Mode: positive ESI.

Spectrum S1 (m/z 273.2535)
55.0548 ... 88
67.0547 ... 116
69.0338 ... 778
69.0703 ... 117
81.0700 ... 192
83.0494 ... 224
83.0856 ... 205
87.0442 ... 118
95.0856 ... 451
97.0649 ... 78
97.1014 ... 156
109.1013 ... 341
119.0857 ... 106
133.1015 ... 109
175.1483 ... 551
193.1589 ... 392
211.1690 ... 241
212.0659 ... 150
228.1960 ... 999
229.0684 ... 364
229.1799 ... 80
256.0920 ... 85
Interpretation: Neutral losses: C2H7N to 228.1960. Fragments with one fitting formula: 109.1013 C8H13+, 97.1014 C7H13+, 95.0856 C7H11+, 87.0442 C4H7O2+, 83.0856 C6H11+, 81.0700 C6H9+, 69.0703 C5H9+, 69.0338 C4H5O+, 67.0547 C5H7+, 55.0548 C4H7+. Candidate ion formulas, none certain: C15H33N2O2+ (score 0.15, explains 69%). Retention 3.3 min.

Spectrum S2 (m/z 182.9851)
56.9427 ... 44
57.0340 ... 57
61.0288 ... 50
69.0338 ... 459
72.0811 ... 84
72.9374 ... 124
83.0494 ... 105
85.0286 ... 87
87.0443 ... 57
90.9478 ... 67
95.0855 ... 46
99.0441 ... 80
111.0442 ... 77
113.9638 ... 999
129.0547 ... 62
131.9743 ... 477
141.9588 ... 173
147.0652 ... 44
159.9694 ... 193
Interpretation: Reads as inorganic or metal-containing ion. Estimated probability 0.80. Retention 3.3 min.

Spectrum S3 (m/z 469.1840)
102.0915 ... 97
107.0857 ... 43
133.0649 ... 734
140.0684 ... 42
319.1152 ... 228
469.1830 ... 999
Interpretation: Tentative composition C24H30NaO8+. Estimated probability 0.54. Retention 3.4 min.
Peaks:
107.0857 C8H11+
133.0649 C9H9O+
319.1152 C15H20NaO6+ (C9H10O2 lost)
469.1830 precursor

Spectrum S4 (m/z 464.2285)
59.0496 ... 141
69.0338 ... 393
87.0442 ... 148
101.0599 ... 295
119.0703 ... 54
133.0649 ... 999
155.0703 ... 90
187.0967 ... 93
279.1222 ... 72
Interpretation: Likely formula C24H30O8 ([M+NH4]+, ion C24H34NO8+). A better scan would help confirm this. Estimated probability 0.83. Retention 3.4 min.
Peaks:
59.0496 C3H7O+
69.0338 C4H5O+
87.0442 C4H7O2+
101.0599 C5H9O2+
119.0703 C5H11O3+
133.0649 C9H9O+
155.0703 C8H11O3+
187.0967 C9H15O4+
279.1222 C15H19O5+ (C9H15NO3 lost)

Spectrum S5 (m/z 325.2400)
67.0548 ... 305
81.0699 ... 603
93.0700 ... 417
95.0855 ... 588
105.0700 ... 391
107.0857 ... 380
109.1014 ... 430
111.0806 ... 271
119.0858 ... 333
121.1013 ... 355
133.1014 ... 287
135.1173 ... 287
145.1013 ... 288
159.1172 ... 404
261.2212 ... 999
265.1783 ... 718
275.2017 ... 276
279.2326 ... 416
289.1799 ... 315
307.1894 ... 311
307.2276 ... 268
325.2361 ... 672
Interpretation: Fragments with one fitting formula: 135.1173 C10H15+, 133.1014 C10H13+, 121.1013 C9H13+, 119.0858 C9H11+, 109.1014 C8H13+, 107.0857 C8H11+, 105.0700 C8H9+, 95.0855 C7H11+, 93.0700 C7H9+, 81.0699 C6H9+, 67.0548 C5H7+. Retention 3.4 min.

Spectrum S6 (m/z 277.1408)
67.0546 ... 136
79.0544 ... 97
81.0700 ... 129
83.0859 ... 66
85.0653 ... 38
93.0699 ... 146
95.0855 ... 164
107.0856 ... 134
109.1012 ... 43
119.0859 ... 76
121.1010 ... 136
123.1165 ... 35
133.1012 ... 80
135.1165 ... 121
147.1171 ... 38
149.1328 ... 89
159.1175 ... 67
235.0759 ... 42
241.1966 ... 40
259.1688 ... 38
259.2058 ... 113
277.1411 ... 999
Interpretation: Likely formula C14H22O4 ([M+Na]+, ion C14H22NaO4+). Estimated probability 0.86. Retention 3.4 min.
Peaks:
67.0546 C5H7+
79.0544 C6H7+ (C8H15NaO4 lost)
81.0700 C6H9+ (C8H13NaO4 lost)
83.0859 C6H11+ (C8H11NaO4 lost)
85.0653 C5H9O+ (C9H13NaO3 lost)
93.0699 C7H9+ (C7H13NaO4 lost)
95.0855 C7H11+ (C7H11NaO4 lost)
107.0856 C8H11+ (C6H11NaO4 lost)
109.1012 C8H13+ (C6H9NaO4 lost)
119.0859 C9H11+ (C5H11NaO4 lost)
121.1010 C9H13+ (C5H9NaO4 lost)
123.1165 C9H15+ (C5H7NaO4 lost)
133.1012 C10H13+ (C4H9NaO4 lost)
135.1165 C10H15+ (C4H7NaO4 lost)
147.1171 C11H15+ (C3H7NaO4 lost)
149.1328 C11H17+ (C3H5NaO4 lost)
159.1175 C12H15+ (C2H7NaO4 lost)
277.1411 precursor

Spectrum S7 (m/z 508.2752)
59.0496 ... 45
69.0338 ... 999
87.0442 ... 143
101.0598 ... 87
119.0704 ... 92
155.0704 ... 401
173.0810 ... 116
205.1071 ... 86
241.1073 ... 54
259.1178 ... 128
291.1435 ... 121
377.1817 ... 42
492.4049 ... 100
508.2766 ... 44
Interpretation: Tentative composition C23H42NO11+. Estimated probability 0.61. Retention 3.4 min.
Chance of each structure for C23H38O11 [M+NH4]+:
CCOC(=O)CC(C)OC(=O)CC(C)OC(=O)CC(C)OC(=O)CC(C)OC(=O)CC(C)OC (in silico), p=0.13
none of these, p=0.87
Peaks:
59.0496 C3H7O+
69.0338 C4H5O+
87.0442 C4H7O2+
101.0598 C5H9O2+
119.0704 C5H11O3+
155.0704 C8H11O3+
173.0810 C8H13O4+
205.1071 C9H17O5+
241.1073 C12H17O5+
259.1178 C12H19O6+
291.1435 C13H23O7+
377.1817 C17H29O9+ (C6H13NO2 lost)
508.2766 precursor

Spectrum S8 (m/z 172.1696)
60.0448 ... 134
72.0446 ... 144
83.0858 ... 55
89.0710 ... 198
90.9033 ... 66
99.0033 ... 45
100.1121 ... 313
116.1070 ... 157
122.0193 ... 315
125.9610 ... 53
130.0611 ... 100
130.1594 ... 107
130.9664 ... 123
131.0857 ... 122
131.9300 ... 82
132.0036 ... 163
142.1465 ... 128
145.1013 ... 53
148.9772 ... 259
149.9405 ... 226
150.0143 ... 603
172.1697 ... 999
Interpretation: Likely formula C10H21NO ([M+H]+, ion C10H22NO+). Some main peaks are unassigned, so the spectrum may be mixed. Retention 3.4 min.

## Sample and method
Source given for the study: environmental samples
Mass spectrometer: Q Exactive
Preparation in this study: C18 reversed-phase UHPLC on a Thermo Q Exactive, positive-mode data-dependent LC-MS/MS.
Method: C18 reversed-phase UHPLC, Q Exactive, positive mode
Project: EMP 500 Metabolomics
